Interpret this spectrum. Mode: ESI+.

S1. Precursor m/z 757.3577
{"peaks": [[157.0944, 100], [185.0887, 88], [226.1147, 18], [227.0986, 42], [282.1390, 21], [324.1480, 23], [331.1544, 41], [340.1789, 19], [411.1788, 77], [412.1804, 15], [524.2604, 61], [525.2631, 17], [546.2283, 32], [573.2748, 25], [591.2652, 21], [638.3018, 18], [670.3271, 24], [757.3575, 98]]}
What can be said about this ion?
Not annotated. It comes off at 2.9 min.

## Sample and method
Source given for the study: environmental samples
Acquired on: maXis
Preparation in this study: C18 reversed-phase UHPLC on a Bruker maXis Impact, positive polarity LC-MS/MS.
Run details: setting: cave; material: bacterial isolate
Data set: Cave Bacteria Metabolic Profiling
